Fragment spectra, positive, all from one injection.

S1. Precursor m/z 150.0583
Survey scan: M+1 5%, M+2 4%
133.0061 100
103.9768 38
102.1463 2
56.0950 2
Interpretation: Tentative composition C5H12NO2S+. This scan alone may not settle the call. Some main peaks are unassigned, so the spectrum may be mixed. Eluted at 9.1 min. Collision energy 35.

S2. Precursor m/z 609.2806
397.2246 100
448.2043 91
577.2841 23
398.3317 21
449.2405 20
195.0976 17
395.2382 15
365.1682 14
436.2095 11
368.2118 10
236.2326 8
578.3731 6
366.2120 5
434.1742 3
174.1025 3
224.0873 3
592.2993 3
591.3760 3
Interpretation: Tentatively Reserpine, COC(=O)C1C2CC3c4[nH]c5cc(OC)ccc5c4CCN3CC2CC(OC(=O)c2cc(OC)c(OC)c(OC)c2)C1OC (C33H40N2O9, [M+H]+). Confidence 0.57. Eluted at 9.3 min. Collision energy 35.
Ranked candidates for C33H40N2O9 [M+H]+: 0.57 Reserpine, COC(=O)C1C2CC3c4[nH]c5cc(OC)ccc5c4CCN3CC2CC(OC(=O)c2cc(OC)c(OC)c(OC)c2)C1OC; 0.43 not listed
Fragment ions: m/z 195.0976 C6H15N2O5+; m/z 366.2120 C16H32NO8+; m/z 436.2095 C26H30NO5+

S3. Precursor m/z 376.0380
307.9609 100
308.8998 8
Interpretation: Ion formula C15H17Cl3N3O2+; adduct and structure open. This scan alone may not settle the call. Some main peaks are unassigned, so the spectrum may be mixed. Eluted at 9.8 min. Collision energy 35.

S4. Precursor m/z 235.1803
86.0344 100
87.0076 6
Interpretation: Tentative composition C14H23N2O+. Some main peaks are unassigned, so the spectrum may be mixed. Eluted at 10.1 min. Collision energy 35.

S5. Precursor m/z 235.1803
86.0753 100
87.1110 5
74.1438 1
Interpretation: Tentative composition C14H23N2O+. Some main peaks are unassigned, so the spectrum may be mixed. Eluted at 10.7 min. Collision energy 35.

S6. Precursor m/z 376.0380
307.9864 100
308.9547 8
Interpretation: Reads as inorganic or metal-containing ion. This scan alone may not settle the call. Confidence 0.78. Eluted at 10.8 min. Collision energy 35.

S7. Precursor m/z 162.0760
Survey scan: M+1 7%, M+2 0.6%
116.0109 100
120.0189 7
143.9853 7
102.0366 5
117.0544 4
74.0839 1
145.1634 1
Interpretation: Tentative composition C6H12NO4+. This scan alone may not settle the call. Confidence 0.90. Eluted at 10.8 min. Collision energy 35.

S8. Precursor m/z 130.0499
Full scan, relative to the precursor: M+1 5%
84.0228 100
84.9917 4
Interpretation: Tentative composition C5H8NO3+. This scan alone may not settle the call. Some main peaks are unassigned, so the spectrum may be mixed. Eluted at 10.9 min. Collision energy 35.

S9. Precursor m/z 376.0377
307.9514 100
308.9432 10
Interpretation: Reads as inorganic or metal-containing ion. This scan alone may not settle the call. Confidence 0.78. Eluted at 11.0 min. Collision energy 35.

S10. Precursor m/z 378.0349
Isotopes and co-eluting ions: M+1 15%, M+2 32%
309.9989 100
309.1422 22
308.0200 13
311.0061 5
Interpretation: Tentative composition C15H17Cl3N3O2+. What was isolated is the M+2 isotope of that ion. Eluted at 11.2 min. Collision energy 35.

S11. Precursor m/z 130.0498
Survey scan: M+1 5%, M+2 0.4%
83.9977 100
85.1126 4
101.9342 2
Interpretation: Tentative composition C5H8NO3+. This scan alone may not settle the call. Some main peaks are unassigned, so the spectrum may be mixed. Eluted at 11.3 min. Collision energy 35.

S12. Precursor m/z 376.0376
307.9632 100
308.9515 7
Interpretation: Tentative composition C15H17Cl3N3O2+. This scan alone may not settle the call. Some main peaks are unassigned, so the spectrum may be mixed. Eluted at 11.3 min. Collision energy 35.

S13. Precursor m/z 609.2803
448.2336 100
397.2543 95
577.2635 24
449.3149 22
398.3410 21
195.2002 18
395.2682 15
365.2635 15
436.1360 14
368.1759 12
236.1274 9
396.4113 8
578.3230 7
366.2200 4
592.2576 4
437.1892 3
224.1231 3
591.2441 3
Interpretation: Tentative composition C33H41N2O9+. This scan alone may not settle the call. Eluted at 11.3 min. Collision energy 35.

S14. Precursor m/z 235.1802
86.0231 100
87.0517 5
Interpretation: Tentative composition C14H23N2O+. Some main peaks are unassigned, so the spectrum may be mixed. Eluted at 11.4 min. Collision energy 35.

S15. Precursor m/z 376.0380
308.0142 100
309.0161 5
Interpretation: Likely Prochloraz, CCCN(CCOc1c(Cl)cc(Cl)cc1Cl)C(=O)n1ccnc1 (C15H16Cl3N3O2, [M+H]+). This scan alone may not settle the call. Confidence 0.83. Eluted at 11.6 min. Collision energy 35.
Ranked candidates for C15H16Cl3N3O2 [M+H]+: 0.83 Prochloraz, CCCN(CCOc1c(Cl)cc(Cl)cc1Cl)C(=O)n1ccnc1; 0.17 not listed
Fragment ions: m/z 308.0142 C11H13Cl3N3O+ loss of C4H4O

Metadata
Species named by the depositors: Cucurbita maxima
MS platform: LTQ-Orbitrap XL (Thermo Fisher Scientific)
Sample: isolate: KDRI2022_SE67_CM0001; tissue: fruit; organism: Cucurbita maxima; treatment: raw
Study: LC-MS analysis of boiled squash
Accession: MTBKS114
